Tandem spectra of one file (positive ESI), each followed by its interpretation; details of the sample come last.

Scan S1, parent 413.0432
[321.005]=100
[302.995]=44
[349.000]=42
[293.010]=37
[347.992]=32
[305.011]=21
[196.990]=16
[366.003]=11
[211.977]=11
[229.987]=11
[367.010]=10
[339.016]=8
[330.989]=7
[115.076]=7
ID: Likely iron adduct ion: FeC15H19NO9+. Retention time: 44.9 min.

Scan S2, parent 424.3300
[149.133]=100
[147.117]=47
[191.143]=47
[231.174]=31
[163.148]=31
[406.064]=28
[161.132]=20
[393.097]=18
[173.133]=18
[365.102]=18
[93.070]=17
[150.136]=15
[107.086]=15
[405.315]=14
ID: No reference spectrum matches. No confident formula. By mass alone: 173.133 C13H17+, 163.148 C12H19+, 161.132 C12H17+, 149.133 C11H17+, 147.117 C11H15+, 107.086 C8H11+, 93.070 C7H9+. Retention time: 45.2 min.

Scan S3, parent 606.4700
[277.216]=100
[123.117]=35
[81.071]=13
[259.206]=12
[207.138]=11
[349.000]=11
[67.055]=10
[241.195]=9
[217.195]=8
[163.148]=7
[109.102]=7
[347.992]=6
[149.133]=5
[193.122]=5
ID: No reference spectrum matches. Candidate ion formulas, none certain: C36H64NO6+ (85% of fragment height). By mass alone: 163.148 C12H19+, 149.133 C11H17+, 123.117 C9H15+, 109.102 C8H13+, 81.071 C6H9+, 67.055 C5H7+. Retention time: 44.7 min.

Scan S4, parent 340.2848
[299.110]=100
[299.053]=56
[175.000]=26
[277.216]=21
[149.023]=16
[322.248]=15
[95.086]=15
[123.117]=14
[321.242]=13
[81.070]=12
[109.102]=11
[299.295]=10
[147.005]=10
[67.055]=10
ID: Likely formula C20H34O3 ([M+NH4]+, ion C20H38NO3+). Much of the strong signal is not assigned to this ion. Retention time: 45.2 min.

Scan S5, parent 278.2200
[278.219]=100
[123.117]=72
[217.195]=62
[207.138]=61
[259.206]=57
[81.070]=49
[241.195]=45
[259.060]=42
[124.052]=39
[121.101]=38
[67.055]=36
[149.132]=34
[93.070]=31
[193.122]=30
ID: Best ion formula, uncertain: C18H29O2+. The selected precursor is its M+1 isotope peak. Retention time: 44.8 min.

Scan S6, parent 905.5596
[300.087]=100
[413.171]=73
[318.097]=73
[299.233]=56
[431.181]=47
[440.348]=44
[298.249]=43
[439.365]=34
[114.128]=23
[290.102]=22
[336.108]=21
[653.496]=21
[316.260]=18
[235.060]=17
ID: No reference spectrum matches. No confident formula. By mass alone: 114.128 C7H16N+. Retention time: 45.2 min.

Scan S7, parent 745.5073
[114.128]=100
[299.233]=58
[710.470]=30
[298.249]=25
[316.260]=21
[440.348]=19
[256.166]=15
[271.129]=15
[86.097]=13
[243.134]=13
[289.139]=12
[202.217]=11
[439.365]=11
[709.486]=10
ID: Likely formula C36H68N6O10 ([M+H]+, ion C36H69N6O10+). Likely class: Carboxylic acids and derivatives. Retention time: 45.1 min.
Annotated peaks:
- 86.097: C5H12N+
- 114.128: C7H16N+
- 202.217: C12H28NO+
- 243.134: C11H19N2O4+
- 256.166: C12H22N3O3+
- 271.129: C12H19N2O5+
- 289.139: C12H21N2O6+
- 298.249: C16H32N3O2+
- 299.233: C16H31N2O3+
- 316.260: C16H34N3O3+
- 439.365: C24H47N4O3+
- 709.486: C36H65N6O8+ loss of 2 H2O
- 710.470: C36H64N5O9+ loss of H2O + NH3

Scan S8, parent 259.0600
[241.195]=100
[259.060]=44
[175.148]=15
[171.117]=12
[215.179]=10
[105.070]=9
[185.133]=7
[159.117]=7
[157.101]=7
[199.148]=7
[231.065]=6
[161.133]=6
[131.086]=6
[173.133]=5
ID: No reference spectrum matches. No confident formula. By mass alone: 105.070 C8H9+. Retention time: 44.9 min.

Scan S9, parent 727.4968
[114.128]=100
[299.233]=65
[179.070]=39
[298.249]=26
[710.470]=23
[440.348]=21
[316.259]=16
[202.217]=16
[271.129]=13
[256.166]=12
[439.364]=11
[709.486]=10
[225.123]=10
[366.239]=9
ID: Best ion formula, uncertain: C36H67N6O9+. Retention time: 45.2 min.
Annotated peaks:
- 114.128: C7H16N+
- 179.070: C10H11O3+
- 202.217: C12H28NO+
- 225.123: C11H17N2O3+
- 256.166: C12H22N3O3+
- 271.129: C12H19N2O5+
- 298.249: C16H32N3O2+
- 299.233: C16H31N2O3+
- 316.259: C16H34N3O3+
- 366.239: C19H32N3O4+
- 439.364: C24H47N4O3+
- 709.486: C36H65N6O8+ loss of H2O
- 710.470: C36H64N5O9+ loss of NH3

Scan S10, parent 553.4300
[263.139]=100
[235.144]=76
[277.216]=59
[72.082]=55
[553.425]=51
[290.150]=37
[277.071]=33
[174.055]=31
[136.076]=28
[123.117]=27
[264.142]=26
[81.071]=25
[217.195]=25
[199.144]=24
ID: The ion at 277.216 would be the monomer if this is a proton-bound dimer. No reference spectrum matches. No confident formula. By mass alone: 123.117 C9H15+, 81.071 C6H9+, 72.082 C4H10N+. Retention time: 45.0 min.

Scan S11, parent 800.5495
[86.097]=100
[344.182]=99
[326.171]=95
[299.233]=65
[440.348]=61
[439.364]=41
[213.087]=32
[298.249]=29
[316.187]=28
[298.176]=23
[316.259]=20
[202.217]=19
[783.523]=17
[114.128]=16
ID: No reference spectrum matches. No confident formula. Neutral losses: NH3 to 783.523. By mass alone: 114.128 C7H16N+, 86.097 C5H12N+. Retention time: 45.0 min.

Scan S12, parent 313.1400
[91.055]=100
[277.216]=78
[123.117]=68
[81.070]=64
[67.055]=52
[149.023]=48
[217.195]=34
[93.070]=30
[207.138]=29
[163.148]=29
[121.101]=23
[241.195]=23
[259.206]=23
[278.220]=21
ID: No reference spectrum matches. No confident formula. By mass alone: 163.148 C12H19+, 123.117 C9H15+, 121.101 C9H13+, 93.070 C7H9+, 91.055 C7H7+, 81.070 C6H9+, 67.055 C5H7+. Commonly read as 91.055 (benzyl or tropylium), though other structures fit. Retention time: 45.2 min.

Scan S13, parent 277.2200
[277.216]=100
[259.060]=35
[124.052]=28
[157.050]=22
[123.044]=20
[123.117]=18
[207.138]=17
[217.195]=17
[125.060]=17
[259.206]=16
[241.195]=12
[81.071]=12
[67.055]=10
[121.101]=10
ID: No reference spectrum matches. No confident formula. By mass alone: 67.055 C5H7+. Retention time: 45.1 min.

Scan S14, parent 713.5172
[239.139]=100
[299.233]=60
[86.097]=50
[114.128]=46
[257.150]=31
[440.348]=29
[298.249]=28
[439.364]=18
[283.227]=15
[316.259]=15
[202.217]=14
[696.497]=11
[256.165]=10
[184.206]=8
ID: Best ion formula, uncertain: C36H69N6O8+. Retention time: 45.0 min.
Annotated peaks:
- 86.097: C5H12N+
- 114.128: C7H16N+
- 184.206: C12H26N+
- 202.217: C12H28NO+
- 239.139: C12H19N2O3+
- 256.165: C12H22N3O3+
- 257.150: C12H21N2O4+
- 283.227: C17H31O3+
- 298.249: C16H32N3O2+
- 299.233: C16H31N2O3+
- 439.364: C24H47N4O3+

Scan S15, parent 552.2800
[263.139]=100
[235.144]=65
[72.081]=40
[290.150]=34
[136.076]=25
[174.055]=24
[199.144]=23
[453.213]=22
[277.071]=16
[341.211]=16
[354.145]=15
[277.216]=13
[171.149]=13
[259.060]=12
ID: Likely formula C29H37N5O6 ([M+H]+, ion C29H38N5O6+). Likely class: Carboxylic acids and derivatives. Retention time: 44.9 min.
Annotated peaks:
- 72.081: C4H10N+
- 136.076: C8H10NO+
- 171.149: C9H19N2O+
- 174.055: C10H8NO2+
- 199.144: C10H19N2O2+
- 235.144: C13H19N2O2+
- 259.060: C14H11O5+
- 263.139: C14H19N2O3+
- 277.071: C14H13O6+
- 277.216: C18H29O2+
- 290.150: C15H20N3O3+
- 354.145: C19H20N3O4+ loss of C10H18N2O2
- 453.213: C24H29N4O5+ loss of C5H9NO

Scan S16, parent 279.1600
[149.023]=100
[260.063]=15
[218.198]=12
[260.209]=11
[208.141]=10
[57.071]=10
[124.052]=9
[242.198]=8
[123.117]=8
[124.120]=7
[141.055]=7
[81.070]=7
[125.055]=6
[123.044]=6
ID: Likely formula C16H22O4 ([M+H]+, ion C16H23O4+). Likely class: Benzene and substituted derivatives. Retention time: 45.1 min.
Annotated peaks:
- 57.071: C4H9+
- 81.070: C6H9+ loss of C10H14O4
- 123.044: C7H7O2+ loss of C9H16O2
- 123.117: C9H15+ loss of C7H8O4
- 141.055: C7H9O3+ loss of C9H14O
- 149.023: C8H5O3+ loss of C8H18O
Chance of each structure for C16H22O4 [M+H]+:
- Dibutyl phthalate, CCCCOC(=O)c1ccccc1C(=O)OCCCC 0.10
- Diisobutyl phthalate, CC(C)COC(=O)c1ccccc1C(=O)OCC(C)C 0.05
- Octyl hydrogen phthalate, CCCCCCCCOC(=O)c1ccccc1C(=O)O 0.04
- something else 0.81

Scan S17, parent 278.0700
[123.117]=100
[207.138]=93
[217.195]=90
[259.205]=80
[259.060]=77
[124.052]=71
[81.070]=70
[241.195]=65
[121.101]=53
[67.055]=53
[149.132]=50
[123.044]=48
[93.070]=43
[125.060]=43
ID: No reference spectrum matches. No confident formula. By mass alone: 123.117 C9H15+, 121.101 C9H13+, 93.070 C7H9+, 81.070 C6H9+, 67.055 C5H7+. Retention time: 44.8 min.

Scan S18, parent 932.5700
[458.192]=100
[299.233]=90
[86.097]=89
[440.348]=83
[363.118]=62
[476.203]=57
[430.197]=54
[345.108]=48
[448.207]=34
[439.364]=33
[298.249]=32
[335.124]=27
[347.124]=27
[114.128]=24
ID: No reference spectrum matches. No confident formula. By mass alone: 114.128 C7H16N+, 86.097 C5H12N+. Commonly read as 86.097 (leucine or isoleucine immonium), though other structures fit. Retention time: 44.8 min.

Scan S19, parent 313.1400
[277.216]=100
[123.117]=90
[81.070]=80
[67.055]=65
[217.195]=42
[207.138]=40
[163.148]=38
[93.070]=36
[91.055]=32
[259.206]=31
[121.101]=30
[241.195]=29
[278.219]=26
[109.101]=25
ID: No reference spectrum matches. No confident formula. By mass alone: 163.148 C12H19+, 123.117 C9H15+, 121.101 C9H13+, 109.101 C8H13+, 93.070 C7H9+, 91.055 C7H7+, 81.070 C6H9+, 67.055 C5H7+. Commonly read as 91.055 (benzyl or tropylium), though other structures fit. Retention time: 44.9 min.

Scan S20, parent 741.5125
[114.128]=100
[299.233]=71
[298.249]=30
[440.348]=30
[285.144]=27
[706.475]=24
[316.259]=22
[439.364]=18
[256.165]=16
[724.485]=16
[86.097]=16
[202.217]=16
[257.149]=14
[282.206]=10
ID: Best ion formula, uncertain: C37H69N6O9+. Retention time: 45.1 min.
Annotated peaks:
- 86.097: C5H12N+
- 114.128: C7H16N+
- 202.217: C12H28NO+
- 256.165: C12H22N3O3+
- 257.149: C12H21N2O4+
- 282.206: C16H28NO3+
- 285.144: C13H21N2O5+
- 298.249: C16H32N3O2+
- 299.233: C16H31N2O3+
- 316.259: C16H34N3O3+
- 439.364: C24H47N4O3+
- 706.475: C37H64N5O8+ loss of H2O + NH3
- 724.485: C37H66N5O9+ loss of NH3

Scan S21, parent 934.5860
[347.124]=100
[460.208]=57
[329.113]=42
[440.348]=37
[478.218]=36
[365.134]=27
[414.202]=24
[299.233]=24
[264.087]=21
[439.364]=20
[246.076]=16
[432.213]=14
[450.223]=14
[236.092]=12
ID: Tentatively Aspercryptin, CCCCCCCCCCC(CO)NC(=O)C(CC(N)=O)NC(=O)C(CCCCCC)NC(=O)C(NC(=O)C(NC(=O)C(CO)N1Cc2c(cc(O)c(C)c2OC)C1=O)C(C)O)C(C)CC or a related isomer (C47H79N7O12, [M+H]+). Likely class: Carboxylic acids and derivatives. Retention time: 45.2 min.
Annotated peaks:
- 236.092: C12H14NO4+
- 246.076: C13H12NO4+
- 264.087: C13H14NO5+
- 299.233: C16H31N2O3+
- 432.213: C22H30N3O6+
Chance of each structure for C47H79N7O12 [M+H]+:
- Aspercryptin, CCCCCCCCCCC(CO)NC(=O)C(CC(N)=O)NC(=O)C(CCCCCC)NC(=O)C(NC(=O)C(NC(=O)C(CO)N1Cc2c(cc(O)c(C)c2OC)C1=O)C(C)O)C(C)CC 0.63
- something else 0.37

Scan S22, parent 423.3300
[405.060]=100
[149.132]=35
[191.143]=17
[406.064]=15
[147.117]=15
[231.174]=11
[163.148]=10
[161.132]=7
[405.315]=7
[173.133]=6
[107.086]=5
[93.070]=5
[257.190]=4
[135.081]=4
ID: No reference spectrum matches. No confident formula. By mass alone: 173.133 C13H17+, 163.148 C12H19+, 161.132 C12H17+, 149.132 C11H17+, 147.117 C11H15+, 107.086 C8H11+. Retention time: 45.1 min.

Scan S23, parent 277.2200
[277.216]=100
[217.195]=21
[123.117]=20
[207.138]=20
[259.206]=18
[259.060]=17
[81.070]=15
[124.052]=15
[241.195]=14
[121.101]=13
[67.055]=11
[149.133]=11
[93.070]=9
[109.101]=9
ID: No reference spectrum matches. No confident formula. By mass alone: 67.055 C5H7+. Retention time: 44.9 min.

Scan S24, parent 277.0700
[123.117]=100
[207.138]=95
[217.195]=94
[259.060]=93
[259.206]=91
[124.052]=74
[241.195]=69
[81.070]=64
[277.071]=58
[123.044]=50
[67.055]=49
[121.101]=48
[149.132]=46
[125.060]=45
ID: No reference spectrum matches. No confident formula. Neutral losses: H2O to 259.060. By mass alone: 121.101 C9H13+, 81.070 C6H9+, 67.055 C5H7+. Retention time: 44.8 min.

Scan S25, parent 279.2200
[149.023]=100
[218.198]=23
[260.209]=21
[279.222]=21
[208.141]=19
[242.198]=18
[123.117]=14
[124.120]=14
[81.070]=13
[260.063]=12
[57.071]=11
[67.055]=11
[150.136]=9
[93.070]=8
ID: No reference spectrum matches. No confident formula. By mass alone: 67.055 C5H7+, 57.071 C4H9+. Retention time: 45.0 min.

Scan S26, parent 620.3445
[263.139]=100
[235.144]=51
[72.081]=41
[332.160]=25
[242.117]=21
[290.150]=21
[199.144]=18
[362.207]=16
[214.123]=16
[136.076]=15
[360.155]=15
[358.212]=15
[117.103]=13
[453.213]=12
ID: Likely formula C34H45N5O6 ([M+H]+, ion C34H46N5O6+). Likely class: Carboxylic acids and derivatives. Retention time: 44.8 min.
Annotated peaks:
- 72.081: C4H10N+
- 117.103: C5H13N2O+
- 136.076: C8H10NO+
- 199.144: C10H19N2O2+
- 214.123: C14H16NO+
- 235.144: C13H19N2O2+
- 242.117: C15H16NO2+
- 263.139: C14H19N2O3+
- 290.150: C15H20N3O3+
- 332.160: C17H22N3O4+
- 358.212: C20H28N3O3+
- 360.155: C18H22N3O5+
- 362.207: C19H28N3O4+
- 453.213: C24H29N4O5+ loss of C10H17NO
Chance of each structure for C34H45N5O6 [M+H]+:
- C=CC(C)(C)Nc1ccccc1C(=O)CC1NC(=O)C(C(C)C)NC(=O)C(C(C)C)NC(=O)C(Cc2ccc(O)cc2)NC1=O (in silico) 0.12
- something else 0.88

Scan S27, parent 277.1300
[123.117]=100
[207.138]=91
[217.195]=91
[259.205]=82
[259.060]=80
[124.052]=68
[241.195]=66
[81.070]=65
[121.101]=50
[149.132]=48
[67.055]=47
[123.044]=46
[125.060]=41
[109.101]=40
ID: Best ion formula, uncertain: C12H21O7+. This scan alone may not settle the call. Retention time: 44.8 min.
Annotated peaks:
- 67.055: C5H7+
- 81.070: C6H9+ loss of C6H12O7
- 109.101: C8H13+ loss of C4H8O7
- 121.101: C9H13+ loss of C3H8O7
- 123.044: C7H7O2+ loss of C5H14O5
- 123.117: C9H15+ loss of C3H6O7
- 124.052: C7H8O2+•
- 125.060: C7H9O2+ loss of C5H12O5
Chance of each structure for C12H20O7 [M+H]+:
- Triethyl citrate, CCOC(=O)CC(O)(CC(=O)OCC)C(=O)OCC 0.10
- something else 0.90

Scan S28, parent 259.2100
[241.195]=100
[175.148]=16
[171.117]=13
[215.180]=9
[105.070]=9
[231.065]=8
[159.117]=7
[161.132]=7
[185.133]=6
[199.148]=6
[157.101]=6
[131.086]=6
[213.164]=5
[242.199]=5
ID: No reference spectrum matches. No confident formula. Retention time: 44.9 min.

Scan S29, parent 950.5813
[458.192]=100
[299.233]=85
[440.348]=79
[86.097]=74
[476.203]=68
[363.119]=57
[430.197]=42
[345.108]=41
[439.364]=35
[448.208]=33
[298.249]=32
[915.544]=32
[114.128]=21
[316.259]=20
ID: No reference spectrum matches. No confident formula. Neutral losses: H2O + NH3 to 915.544. By mass alone: 114.128 C7H16N+, 86.097 C5H12N+. Commonly read as 86.097 (leucine or isoleucine immonium), though other structures fit. Retention time: 45.0 min.

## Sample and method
Source: Aspergillus nidulans
Mass spectrometer: Q Exactive
Study design: Aspergillus nidulans wild type is compared with a strain in which the histone deacetylase RpdA is knocked down, to see how HDAC loss changes the secondary metabolome. Three biological replicates of each strain were extracted with organic solvent.
Preparation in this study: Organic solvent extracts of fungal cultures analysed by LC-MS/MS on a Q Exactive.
Run details: genotype: rpdA knockdown; extract: organic solvent extract; strain: FGSC A4
Data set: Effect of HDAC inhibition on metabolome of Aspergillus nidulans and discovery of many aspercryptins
